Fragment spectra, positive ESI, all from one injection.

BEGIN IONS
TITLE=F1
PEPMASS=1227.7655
1025.6699 130 C51H97N2O18+
1007.6744 196 C49H99O20+
1006.6674 268 C52H96NO17+
862.6230 140 C46H88NO13+
844.6068 153
808.5840 239 C45H80N2O10+•
806.5720 147
682.5533 137
538.5199 503
522.5172 142
521.5104 399
520.5078 999
366.1379 184 C14H24NO10+
204.0882 596 C11H12N2O2+•
END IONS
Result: The ion is C60H111N2O23+. Elutes at 8.9 min.

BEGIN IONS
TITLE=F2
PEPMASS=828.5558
774.5709 66
771.4819 52
770.4781 257
769.4766 387 C43H71NaO8P+ loss of C3H9N
650.5848 39
649.5139 89
647.4894 80
646.4999 114
645.4868 383
623.5055 50
185.0809 62
184.0746 999 C12H10NO+
146.9833 97 C4H4O4P+
86.0988 87
END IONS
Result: Best ion formula, uncertain: C46H80NNaO8P+. A better scan would help confirm this. Elutes at 9.0 min.

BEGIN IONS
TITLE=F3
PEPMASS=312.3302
312.3260 999 precursor
228.2310 55 C14H30NO+ loss of C6H12
167.1448 64
102.0922 279 C5H12NO+
88.0783 89
83.0868 67
69.0729 99
END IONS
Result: Ion C20H42NO+, likely [M+H]+ of C20H41NO; structure open. A better scan would help confirm this. Elutes at 9.1 min.
Possible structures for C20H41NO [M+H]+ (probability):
amylamine-C15:0, CCCCCCCCCCCCCCC(=O)NCCCCC (0.13)
Icosanamide, CCCCCCCCCCCCCCCCCCCC(N)=O (0.05)
something else (0.82)

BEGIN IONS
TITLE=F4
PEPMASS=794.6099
794.5989 81 precursor
792.4926 180
791.4893 410
790.5637 23
731.4966 25
651.5297 33
186.0797 21
185.0780 57
184.0748 999 C12H10NO+
END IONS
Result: Best ion formula, uncertain: C44H86NNaO7P+. This ion alone may not settle the call. Elutes at 9.3 min.

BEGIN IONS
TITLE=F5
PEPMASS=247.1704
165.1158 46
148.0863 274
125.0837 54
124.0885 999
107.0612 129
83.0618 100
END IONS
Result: The ion at 124.0885 would be the monomer if this is a proton-bound dimer. Ranked ion formulas (unconfirmed): C16H23O2+ (score 0.15, explains 38%). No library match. Elutes at 9.4 min.

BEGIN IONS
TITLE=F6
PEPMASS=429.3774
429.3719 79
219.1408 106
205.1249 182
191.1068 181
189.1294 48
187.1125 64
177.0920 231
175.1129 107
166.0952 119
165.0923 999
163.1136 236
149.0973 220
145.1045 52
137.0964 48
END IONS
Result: The ion is C29H49O2+. A better scan would help confirm this. Elutes at 10.0 min.

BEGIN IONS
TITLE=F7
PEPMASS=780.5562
780.5469 349 precursor
723.4829 24
722.4758 100 C38H70NNaO8P+ loss of C4H10
721.4735 171 C39H71NaO8P+ loss of C3H9N
599.4917 30
598.4877 96
597.4827 215
576.5080 25
575.5012 72
185.0773 43
184.0745 999 C12H10NO+
146.9827 190
86.0981 45
END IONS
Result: Best ion formula, uncertain: C42H80NNaO8P+. Class: Glycerophospholipids. Elutes at 10.2 min.

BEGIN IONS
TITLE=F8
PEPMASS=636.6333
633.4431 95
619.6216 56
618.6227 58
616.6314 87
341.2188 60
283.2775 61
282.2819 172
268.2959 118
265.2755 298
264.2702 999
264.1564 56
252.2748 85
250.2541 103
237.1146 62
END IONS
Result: Best ion formula, uncertain: C41H82NO3+. A better scan would help confirm this. Elutes at 10.3 min.

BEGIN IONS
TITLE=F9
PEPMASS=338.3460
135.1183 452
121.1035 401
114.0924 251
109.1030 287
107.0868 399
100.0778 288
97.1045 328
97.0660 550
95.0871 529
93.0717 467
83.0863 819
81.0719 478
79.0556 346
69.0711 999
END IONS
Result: Ion C22H44NO+, likely [M+H]+ of C22H43NO; structure open. Elutes at 10.3 min.

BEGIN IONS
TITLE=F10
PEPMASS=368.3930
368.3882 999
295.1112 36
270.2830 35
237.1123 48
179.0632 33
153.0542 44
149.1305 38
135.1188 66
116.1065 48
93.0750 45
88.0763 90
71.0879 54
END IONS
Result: The ion is C24H50NO+. A better scan would help confirm this. Elutes at 10.4 min.

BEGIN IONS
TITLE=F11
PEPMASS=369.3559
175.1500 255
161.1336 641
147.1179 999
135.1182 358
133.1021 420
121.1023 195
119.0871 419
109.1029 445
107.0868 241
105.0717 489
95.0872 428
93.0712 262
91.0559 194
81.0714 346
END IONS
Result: The ion is C27H45+. A better scan would help confirm this. Elutes at 10.5 min.

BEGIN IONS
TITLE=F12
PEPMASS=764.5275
762.5719 28
761.5740 75
760.5696 78
625.5063 28
624.5082 63
623.4995 83
186.0785 144
185.0777 202
184.0749 999 C12H10NO+
146.9841 20
END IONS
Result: Best ion formula, uncertain: C43H75NO8P+. Elutes at 10.7 min.

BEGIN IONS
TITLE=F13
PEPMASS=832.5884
832.5786 999
830.5732 91
780.5576 83 C44H79NO8P+ loss of C2H5Na
775.5232 155 C43H77NaO8P+ loss of C3H7N
774.5109 222
773.5058 926 C43H75NaO8P+ loss of C3H9N
651.5342 99
650.5131 341
649.5102 845
647.4925 136
627.5378 116
184.0744 320
146.9829 249
86.0984 145
END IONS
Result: Best ion formula, uncertain: C46H84NNaO8P+. Class: Glycerophospholipids. Elutes at 10.7 min.

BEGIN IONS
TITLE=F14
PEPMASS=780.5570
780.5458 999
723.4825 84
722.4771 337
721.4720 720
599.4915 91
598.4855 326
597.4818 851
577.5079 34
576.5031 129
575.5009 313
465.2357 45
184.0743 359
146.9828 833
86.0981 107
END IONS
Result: A weak lead: PC 34:2, C42H80NO8P, [M+Na]+. Elutes at 10.8 min.

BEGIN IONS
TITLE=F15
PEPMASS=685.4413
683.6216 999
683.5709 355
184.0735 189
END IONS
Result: The ion is C42H63NaO4P+. This ion alone may not settle the call. Elutes at 11.2 min.

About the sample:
Species: Homo sapiens
Mass spectrometer: maXis
Preparation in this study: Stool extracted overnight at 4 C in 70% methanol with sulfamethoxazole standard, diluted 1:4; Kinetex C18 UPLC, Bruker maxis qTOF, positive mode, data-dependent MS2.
Material: blood serum
Clinical group: inflammatory bowel disease
Title: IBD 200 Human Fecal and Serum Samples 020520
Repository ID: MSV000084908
